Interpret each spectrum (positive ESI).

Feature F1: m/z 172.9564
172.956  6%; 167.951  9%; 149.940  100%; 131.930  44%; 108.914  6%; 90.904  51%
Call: Likely inorganic or metal-containing ion. tR 5.6 min.

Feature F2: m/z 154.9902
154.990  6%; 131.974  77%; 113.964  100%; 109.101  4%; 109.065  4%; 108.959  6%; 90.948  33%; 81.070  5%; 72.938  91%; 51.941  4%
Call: Likely inorganic or metal-containing ion. tR 5.7 min.

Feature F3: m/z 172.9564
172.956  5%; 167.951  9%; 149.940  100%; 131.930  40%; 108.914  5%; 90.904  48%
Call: Likely inorganic or metal-containing ion. tR 5.7 min.

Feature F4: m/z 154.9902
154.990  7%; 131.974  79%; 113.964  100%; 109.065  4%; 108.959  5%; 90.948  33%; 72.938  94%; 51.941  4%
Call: Likely inorganic or metal-containing ion. tR 5.8 min.

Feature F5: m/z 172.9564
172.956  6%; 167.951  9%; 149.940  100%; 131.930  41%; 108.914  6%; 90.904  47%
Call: Likely inorganic or metal-containing ion. tR 5.8 min.

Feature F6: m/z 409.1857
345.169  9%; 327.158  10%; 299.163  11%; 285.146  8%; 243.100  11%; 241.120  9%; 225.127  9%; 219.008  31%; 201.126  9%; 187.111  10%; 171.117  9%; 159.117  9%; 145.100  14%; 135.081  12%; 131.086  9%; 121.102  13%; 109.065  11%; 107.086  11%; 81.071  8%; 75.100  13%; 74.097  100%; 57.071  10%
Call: C21H29O8+; most likely C21H28O8 as [M+H]+. No structure assigned. tR 5.9 min.

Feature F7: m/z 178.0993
178.099  100% <precursor>; 154.935  4%; 142.123  9% <C8H16NO+ (HCl lost)>; 125.096  31%; 107.085  13%; 105.033  13%; 100.112  10% <C6H14N+ (C2H3ClO lost)>; 100.076  10% <C5H10NO+ (C3H7Cl lost)>; 97.102  74% <C7H13+ (CH4ClNO lost)>; 88.076  4% <C4H10NO+ (C4H7Cl lost)>; 88.022  16%; 86.060  12% <C4H8NO+ (C4H9Cl lost)>; 84.081  4% <C5H10N+ (C3H7ClO lost)>; 83.086  80% <C6H11+ (C2H6ClNO lost)>; 83.049  4% <C5H7O+ (C3H10ClN lost)>; 81.070  6% <C6H9+ (C2H8ClNO lost)>; 72.045  4% <C3H6NO+>; 69.070  11% <C5H9+>; 69.034  6% <C4H5O+>; 67.055  7% <C5H7+>; 57.071  31% <C4H9+>; 55.055  60% <C4H7+>
Call: C8H17ClNO+; most likely C8H16ClNO as [M+H]+. No structure assigned. tR 5.9 min.
Chance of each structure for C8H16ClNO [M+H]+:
8-chlorooctanamide, NC(=O)CCCCCCCCl, p=0.34
3-chlorooctanamide, CCCCCC(Cl)CC(N)=O, p=0.06
something else, p=0.60

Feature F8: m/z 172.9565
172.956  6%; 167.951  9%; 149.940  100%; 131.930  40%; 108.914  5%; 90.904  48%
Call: Likely inorganic or metal-containing ion. tR 5.9 min.

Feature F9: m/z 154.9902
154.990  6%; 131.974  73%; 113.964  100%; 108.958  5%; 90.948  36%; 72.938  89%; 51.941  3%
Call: Likely inorganic or metal-containing ion. tR 5.9 min.

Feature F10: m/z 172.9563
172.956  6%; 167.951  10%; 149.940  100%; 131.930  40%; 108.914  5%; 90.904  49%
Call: Likely inorganic or metal-containing ion. tR 6.0 min.

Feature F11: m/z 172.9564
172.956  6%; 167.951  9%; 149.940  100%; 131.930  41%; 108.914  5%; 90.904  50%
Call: Likely inorganic or metal-containing ion. tR 6.1 min.

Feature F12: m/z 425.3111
117.091  14% <C6H13O2+>; 75.100  4%; 74.097  23%; 59.050  100% <C3H7O+>; 57.034  7% <C3H5O+>
Call: Tentatively CC(O)COCC(C)OCC(C)OCC(C)OCC(C)OCC(C)OCC(C)O or a related isomer (C21H44O8, [M+H]+). tR 6.2 min.
Chance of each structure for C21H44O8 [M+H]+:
PPG (7), CC(O)COC(C)COC(C)COC(C)COC(C)COC(C)COC(C)CO, p=0.30
CC(O)COCC(C)OCC(C)OCC(C)OCC(C)OCC(C)OCC(C)O, p=0.04
something else, p=0.66

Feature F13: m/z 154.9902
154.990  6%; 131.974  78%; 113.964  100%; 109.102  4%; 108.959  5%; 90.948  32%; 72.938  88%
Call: Likely inorganic or metal-containing ion. tR 6.2 min.

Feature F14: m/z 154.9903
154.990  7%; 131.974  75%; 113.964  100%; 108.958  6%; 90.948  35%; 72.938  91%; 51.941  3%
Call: Likely inorganic or metal-containing ion. tR 6.3 min.

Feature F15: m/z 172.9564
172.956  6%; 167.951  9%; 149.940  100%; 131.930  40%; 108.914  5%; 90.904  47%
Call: Likely inorganic or metal-containing ion. tR 6.3 min.

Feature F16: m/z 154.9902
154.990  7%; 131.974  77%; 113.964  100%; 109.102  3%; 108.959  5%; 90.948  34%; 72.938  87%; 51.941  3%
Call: Likely inorganic or metal-containing ion. tR 6.4 min.

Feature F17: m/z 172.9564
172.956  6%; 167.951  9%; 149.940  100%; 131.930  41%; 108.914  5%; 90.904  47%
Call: Likely inorganic or metal-containing ion. tR 6.4 min.

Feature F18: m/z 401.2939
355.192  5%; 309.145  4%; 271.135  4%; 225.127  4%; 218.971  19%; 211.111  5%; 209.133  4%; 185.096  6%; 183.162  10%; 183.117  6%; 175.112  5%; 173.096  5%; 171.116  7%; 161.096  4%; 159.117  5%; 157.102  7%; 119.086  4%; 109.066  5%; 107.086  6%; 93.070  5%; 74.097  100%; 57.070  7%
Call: Fragments with one fitting formula: 159.117 C12H15+, 157.102 C12H13+, 107.086 C8H11+, 93.070 C7H9+, 74.097 C4H12N+, 57.070 C4H9+. Formula: undetermined. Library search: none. tR 6.4 min.

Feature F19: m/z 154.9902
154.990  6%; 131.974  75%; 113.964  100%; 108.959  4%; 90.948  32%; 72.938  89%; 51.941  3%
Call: Likely inorganic or metal-containing ion. tR 6.5 min.

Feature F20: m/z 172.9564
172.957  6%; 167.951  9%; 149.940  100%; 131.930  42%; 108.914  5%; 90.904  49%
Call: Likely inorganic or metal-containing ion. tR 6.5 min.

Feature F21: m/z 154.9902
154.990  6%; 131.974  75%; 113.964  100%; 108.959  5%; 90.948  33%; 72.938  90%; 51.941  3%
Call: Likely inorganic or metal-containing ion. tR 6.6 min.

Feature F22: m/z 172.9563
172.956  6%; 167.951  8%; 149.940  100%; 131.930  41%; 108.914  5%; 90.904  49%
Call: Likely inorganic or metal-containing ion. tR 6.6 min.

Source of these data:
Source given for the study: environmental samples
Acquired on: Q Exactive
This injection: method: LC-MS/MS positive mode, Q Exactive; setting: shipboard incubation experiment; material: seawater dissolved organic matter (PPL extract)
Study: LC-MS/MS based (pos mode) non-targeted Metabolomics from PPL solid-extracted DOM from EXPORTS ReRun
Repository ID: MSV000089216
